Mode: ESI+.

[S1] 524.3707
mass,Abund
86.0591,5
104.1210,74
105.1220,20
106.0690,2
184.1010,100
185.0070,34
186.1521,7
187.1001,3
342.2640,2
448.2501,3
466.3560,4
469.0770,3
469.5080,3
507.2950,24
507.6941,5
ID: Tentative composition C26H55NO7P+. Retention 1492 s.

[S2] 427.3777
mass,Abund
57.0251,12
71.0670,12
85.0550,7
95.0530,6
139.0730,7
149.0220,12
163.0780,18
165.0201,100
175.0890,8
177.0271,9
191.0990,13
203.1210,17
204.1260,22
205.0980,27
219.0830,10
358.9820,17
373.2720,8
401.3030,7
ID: Composition C26H51O4+; not identified further. A better scan would help confirm this. Much of the strong signal is not assigned to this ion. Retention 1493 s.

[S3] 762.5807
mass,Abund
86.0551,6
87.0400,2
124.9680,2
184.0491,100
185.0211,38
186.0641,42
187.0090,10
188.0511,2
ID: Tentative composition C45H81NO6P+. Another ion of the same compound would help confirm this. Estimated probability 0.52. Retention 1494 s.
Peaks: 185.0211 C4H10O6P+

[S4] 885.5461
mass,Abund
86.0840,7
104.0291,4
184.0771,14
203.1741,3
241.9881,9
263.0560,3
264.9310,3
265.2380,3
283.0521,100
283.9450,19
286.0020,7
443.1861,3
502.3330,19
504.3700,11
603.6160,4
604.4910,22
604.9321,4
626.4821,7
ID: Ion C45H83NaO13P+, likely [M+Na]+ of C45H83O13P; structure open. Class: Glycerophospholipids. A better scan would help confirm this. Estimated probability 0.91. Retention 1494 s.

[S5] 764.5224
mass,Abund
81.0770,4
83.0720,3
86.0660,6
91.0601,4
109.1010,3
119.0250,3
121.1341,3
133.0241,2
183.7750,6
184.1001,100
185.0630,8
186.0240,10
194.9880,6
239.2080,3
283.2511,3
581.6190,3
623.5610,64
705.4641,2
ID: Probably PA 40:7, C43H71O8P, as [M+NH4]+. Estimated probability 0.74. Retention 1494 s.

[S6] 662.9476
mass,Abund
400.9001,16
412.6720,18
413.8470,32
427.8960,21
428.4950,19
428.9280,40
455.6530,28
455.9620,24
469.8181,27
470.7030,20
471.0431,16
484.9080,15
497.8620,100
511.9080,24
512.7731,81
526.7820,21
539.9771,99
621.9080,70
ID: Likely inorganic or metal-containing ion. Estimated probability 0.65. Retention 1494 s.

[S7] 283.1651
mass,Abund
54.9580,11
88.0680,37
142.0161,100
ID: Tentative composition C14H23N2O4+. A better scan would help confirm this. Retention 1495 s.

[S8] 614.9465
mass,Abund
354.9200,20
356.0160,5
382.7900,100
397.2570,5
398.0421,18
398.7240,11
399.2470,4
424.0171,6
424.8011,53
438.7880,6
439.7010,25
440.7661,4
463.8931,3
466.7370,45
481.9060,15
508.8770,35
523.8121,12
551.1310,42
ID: Likely inorganic or metal-containing ion. Estimated probability 0.65. Retention 1495 s.

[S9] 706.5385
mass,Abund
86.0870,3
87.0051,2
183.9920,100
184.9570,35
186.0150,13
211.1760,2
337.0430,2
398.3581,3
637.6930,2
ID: A weak lead: PC 30:0, C38H76NO8P, [M+H]+. Estimated probability 0.57. Retention 1495 s.
Peaks: 186.0150 C3H9NO6P+; 183.9920 C7H5O4P+•

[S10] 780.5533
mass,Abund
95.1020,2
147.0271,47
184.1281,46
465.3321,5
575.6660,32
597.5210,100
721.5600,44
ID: Tentative composition C44H79NO8P+. Retention 1495 s.

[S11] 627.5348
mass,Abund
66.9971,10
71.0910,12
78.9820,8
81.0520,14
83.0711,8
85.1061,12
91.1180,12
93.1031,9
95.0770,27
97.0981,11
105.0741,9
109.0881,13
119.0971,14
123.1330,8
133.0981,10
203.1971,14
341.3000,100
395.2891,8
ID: Tentative composition C41H71O4+. A better scan would help confirm this. Much of the strong signal is not assigned to this ion. Retention 1495 s.

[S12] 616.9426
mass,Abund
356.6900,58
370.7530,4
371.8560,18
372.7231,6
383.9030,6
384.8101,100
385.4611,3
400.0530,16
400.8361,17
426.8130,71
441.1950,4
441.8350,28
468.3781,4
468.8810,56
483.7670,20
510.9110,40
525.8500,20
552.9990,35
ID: Likely inorganic or metal-containing ion. Estimated probability 0.65. Retention 1495 s.

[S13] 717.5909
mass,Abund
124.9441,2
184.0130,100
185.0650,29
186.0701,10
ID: A weak lead: SM 35:1;O2, C40H81N2O6P, [M+H]+. Estimated probability 0.55. Retention 1495 s.

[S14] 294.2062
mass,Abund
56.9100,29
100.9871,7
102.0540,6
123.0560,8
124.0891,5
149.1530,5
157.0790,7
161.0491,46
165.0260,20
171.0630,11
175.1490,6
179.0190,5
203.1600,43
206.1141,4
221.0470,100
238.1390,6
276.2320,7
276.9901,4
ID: Tentative composition C17H28NO3+. Much of the strong signal is not assigned to this ion. Retention 1495 s.

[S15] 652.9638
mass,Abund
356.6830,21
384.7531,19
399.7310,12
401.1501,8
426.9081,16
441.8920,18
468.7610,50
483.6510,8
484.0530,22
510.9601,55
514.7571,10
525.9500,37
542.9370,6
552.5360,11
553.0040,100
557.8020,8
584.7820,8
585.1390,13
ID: Likely inorganic or metal-containing ion. Estimated probability 0.65. Retention 1495 s.

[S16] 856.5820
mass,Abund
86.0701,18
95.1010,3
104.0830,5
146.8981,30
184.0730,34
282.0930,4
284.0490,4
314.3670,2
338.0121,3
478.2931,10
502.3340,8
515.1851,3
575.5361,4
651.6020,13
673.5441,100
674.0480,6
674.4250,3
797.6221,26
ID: A weak lead: PC 40:6, C48H84NO8P, [M+Na]+. A better scan would help confirm this. Estimated probability 0.56. Retention 1495 s.
Peaks: 651.6020 C43H80NaO2+

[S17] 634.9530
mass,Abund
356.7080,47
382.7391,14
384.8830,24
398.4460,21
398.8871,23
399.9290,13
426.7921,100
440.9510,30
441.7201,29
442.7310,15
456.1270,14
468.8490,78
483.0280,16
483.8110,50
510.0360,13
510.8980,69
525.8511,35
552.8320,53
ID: Likely inorganic or metal-containing ion. Estimated probability 0.65. Retention 1496 s.

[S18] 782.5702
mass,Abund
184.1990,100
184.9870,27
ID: Tentative composition C44H81NO8P+. Much of the strong signal is not assigned to this ion. Retention 1496 s.

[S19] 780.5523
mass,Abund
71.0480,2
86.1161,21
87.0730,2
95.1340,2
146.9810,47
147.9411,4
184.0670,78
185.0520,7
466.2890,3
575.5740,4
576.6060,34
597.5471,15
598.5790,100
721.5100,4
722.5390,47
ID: Tentative composition C44H79NO8P+. Retention 1496 s.

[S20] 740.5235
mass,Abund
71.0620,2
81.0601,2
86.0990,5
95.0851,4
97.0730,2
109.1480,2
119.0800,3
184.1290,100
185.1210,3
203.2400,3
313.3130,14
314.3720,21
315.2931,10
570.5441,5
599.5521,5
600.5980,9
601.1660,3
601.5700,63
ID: Composition C41H75NO8P+; not identified further. A better scan would help confirm this. Much of the strong signal is not assigned to this ion. Retention 1496 s.

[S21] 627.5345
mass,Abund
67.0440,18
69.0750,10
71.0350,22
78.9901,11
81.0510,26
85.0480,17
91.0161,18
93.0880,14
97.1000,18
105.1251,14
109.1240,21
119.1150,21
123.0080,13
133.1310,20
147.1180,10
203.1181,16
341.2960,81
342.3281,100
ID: Tentative composition C41H71O4+. A better scan would help confirm this. Much of the strong signal is not assigned to this ion. Retention 1496 s.

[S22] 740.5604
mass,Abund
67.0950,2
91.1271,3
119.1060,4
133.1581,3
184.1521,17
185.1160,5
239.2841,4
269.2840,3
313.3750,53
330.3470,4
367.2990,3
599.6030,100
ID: Tentative composition C42H79NO7P+. A better scan would help confirm this. Retention 1496 s.

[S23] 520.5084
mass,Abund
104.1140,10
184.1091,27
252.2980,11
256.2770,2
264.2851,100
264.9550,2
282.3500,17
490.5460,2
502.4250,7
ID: Composition C34H66NO2+; not identified further. A better scan would help confirm this. Much of the strong signal is not assigned to this ion. Retention 1497 s.

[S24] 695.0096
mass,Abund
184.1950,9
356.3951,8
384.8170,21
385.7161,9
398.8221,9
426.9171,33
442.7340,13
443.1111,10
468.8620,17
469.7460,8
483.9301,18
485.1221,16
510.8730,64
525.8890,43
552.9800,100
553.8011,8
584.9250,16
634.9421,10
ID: Likely inorganic or metal-containing ion. Estimated probability 0.65. Retention 1497 s.

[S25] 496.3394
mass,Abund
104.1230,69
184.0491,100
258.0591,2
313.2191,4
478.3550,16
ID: Tentative composition C24H51NO7P+. Estimated probability 0.65. Retention 1497 s.

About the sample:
Source: Homo sapiens
Instrument: Orbitrap Eclipse
Run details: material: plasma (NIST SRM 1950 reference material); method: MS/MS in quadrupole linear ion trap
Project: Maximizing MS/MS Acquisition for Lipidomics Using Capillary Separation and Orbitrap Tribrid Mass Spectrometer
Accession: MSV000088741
